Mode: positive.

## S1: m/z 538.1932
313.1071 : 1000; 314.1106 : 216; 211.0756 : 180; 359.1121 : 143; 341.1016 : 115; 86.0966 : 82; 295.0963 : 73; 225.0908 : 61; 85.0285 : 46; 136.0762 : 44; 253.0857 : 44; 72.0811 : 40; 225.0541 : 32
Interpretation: By mass alone: 86.0966 C5H12N+. Retention 2.5 min.

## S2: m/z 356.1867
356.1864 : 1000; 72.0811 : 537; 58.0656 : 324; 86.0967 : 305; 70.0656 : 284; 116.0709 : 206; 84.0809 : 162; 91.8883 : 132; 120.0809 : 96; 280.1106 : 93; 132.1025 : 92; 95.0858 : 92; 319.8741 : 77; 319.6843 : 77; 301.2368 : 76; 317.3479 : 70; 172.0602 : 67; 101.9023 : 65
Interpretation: Ion formula C21H26NO4+; adduct and structure open. A better scan would help confirm this. Confidence 0.90. Retention 2.5 min.

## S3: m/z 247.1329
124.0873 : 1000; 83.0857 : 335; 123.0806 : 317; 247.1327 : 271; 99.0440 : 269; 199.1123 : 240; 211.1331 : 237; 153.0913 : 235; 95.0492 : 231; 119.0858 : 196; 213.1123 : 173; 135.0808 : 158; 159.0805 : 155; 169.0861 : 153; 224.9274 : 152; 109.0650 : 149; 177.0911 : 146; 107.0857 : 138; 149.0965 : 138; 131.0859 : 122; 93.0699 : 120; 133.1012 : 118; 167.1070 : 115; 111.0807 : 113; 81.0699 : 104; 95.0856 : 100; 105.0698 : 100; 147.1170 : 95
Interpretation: Mass differences fit C6H6 to 169.0861. Ion formula C15H19O3+; adduct and structure open. Confidence 0.99. Retention 2.5 min.

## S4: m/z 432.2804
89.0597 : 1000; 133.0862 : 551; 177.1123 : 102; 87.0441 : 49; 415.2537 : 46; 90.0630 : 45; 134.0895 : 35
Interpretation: Fragment formulas: 133.0862 C6H13O3+, 89.0597 C4H9O2+. [M+NH4]+ of C18H38O10, probably Nonaethylene glycol, OCCOCCOCCOCCOCCOCCOCCOCCOCCO. Class: Organooxygen compounds. Confidence 0.87. Retention 2.5 min.
Chance of each structure for C18H38O10 [M+NH4]+: Nonaethylene glycol, OCCOCCOCCOCCOCCOCCOCCOCCOCCO (0.87); not listed (0.13)

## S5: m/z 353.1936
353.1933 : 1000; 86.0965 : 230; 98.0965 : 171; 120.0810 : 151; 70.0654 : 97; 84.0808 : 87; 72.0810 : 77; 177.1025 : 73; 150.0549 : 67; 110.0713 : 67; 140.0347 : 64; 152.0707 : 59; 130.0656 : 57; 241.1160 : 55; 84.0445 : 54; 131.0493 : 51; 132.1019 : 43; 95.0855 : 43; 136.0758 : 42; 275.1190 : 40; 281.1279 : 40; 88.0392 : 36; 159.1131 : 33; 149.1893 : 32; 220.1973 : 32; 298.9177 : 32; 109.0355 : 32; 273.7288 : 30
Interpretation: By mass alone: 150.0549 C8H8NO2+, 120.0810 C8H10N+, 110.0713 C5H8N3+, 98.0965 C6H12N+, 86.0965 C5H12N+, 84.0808 C5H10N+, 72.0810 C4H10N+, 70.0654 C4H8N+. Often a marker: 120.0810 (phenylalanine immonium), 110.0713 (histidine immonium), 86.0965 (leucine or isoleucine immonium); isomers are possible. Candidate ion formulas, none certain: C15H25N6O4+ 0.13. Retention 2.5 min.

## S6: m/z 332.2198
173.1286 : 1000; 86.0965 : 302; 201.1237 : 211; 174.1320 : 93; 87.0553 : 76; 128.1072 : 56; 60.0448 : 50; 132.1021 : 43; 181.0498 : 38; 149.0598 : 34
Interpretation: By mass alone: 173.1286 C8H17N2O2+, 128.1072 C7H14NO+, 87.0553 C3H7N2O+, 86.0965 C5H12N+, 60.0448 C2H6NO+. Often a marker: 86.0965 (leucine or isoleucine immonium); isomers are possible. Retention 2.5 min.

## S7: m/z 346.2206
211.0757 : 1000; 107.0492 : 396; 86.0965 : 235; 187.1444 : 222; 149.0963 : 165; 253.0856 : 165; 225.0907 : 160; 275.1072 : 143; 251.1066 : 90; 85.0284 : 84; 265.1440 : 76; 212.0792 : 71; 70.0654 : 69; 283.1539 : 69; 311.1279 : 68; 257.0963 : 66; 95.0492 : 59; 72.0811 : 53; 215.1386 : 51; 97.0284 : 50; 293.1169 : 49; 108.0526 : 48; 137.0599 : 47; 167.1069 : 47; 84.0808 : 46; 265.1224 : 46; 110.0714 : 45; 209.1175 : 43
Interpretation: Likely calcium adduct ion: CaC17H38O2S+. Confidence 0.50. Retention 2.5 min.

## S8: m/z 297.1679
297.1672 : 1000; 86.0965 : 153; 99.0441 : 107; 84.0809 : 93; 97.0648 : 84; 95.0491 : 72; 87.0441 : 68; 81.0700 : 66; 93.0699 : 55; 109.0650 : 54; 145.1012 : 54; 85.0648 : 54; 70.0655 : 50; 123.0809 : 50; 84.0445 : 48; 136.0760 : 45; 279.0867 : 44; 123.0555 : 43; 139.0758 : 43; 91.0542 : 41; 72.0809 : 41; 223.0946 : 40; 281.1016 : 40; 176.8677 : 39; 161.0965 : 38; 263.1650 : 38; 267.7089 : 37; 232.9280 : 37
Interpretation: By mass alone: 99.0441 C5H7O2+, 97.0648 C6H9O+, 95.0491 C6H7O+, 93.0699 C7H9+, 87.0441 C4H7O2+, 86.0965 C5H12N+, 84.0809 C5H10N+, 81.0700 C6H9+. Often a marker: 86.0965 (leucine or isoleucine immonium), 84.0809 (lysine or pipecolate immonium); isomers are possible. Retention 2.5 min.
